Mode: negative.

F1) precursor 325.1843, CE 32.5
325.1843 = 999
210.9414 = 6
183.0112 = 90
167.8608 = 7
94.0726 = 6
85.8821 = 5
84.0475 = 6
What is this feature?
Ion C18H29O3S-, likely [M-H]- of C18H30O3S; structure open. Class: Benzene and substituted derivatives. Confidence 0.84. Observed at 164 s.
Peak assignments: 325.1843: C18H29O3S- precursor; 183.0112: C8H7O3S- loss of C10H22
Ranked candidates for C18H30O3S [M-H]-: Dodecylbenzenesulfonic acid, CCCCCCCCCCCCc1ccc(S(=O)(=O)O)cc1 30%; 4-dodecan-3-ylbenzenesulfonic acid, CCCCCCCCCC(CC)c1ccc(S(=O)(=O)O)cc1 7%; not listed 63%

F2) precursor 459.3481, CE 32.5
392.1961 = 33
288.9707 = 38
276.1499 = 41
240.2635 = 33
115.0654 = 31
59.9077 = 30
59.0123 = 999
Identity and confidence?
Best ion formula, uncertain: C29H47O4-. Some main peaks are unassigned, so the spectrum may be mixed. Observed at 164 s.

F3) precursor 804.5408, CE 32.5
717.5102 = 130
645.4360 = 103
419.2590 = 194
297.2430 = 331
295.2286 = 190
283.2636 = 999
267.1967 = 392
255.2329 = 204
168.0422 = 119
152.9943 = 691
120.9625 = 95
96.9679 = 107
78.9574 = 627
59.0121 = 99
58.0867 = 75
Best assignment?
Best ion formula, uncertain: C42H79NO11P-. Another ion of the same compound would help confirm this. Confidence 0.51. Observed at 167 s.
Peak assignments: 645.4360: C34H64NO8P-•; 419.2590: C28H35O3-; 297.2430: C18H33O3-; 283.2636: C18H35O2-; 267.1967: C16H27O3-; 255.2329: C16H31O2-; 168.0422: C4H11NO4P-

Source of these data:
Sample origin: Homo sapiens
Instrument: Thermo Q Exactive Orbitrap
Material: whole blood
Method: reversed-phase C18, negative mode
Extract: methanol
Clinical group: healthy control
Sample: chromatography: Reversed phase; Phenomenex Kinetex C18 (30 x 2.1mm,1.7um); disease state: Healthy control
Data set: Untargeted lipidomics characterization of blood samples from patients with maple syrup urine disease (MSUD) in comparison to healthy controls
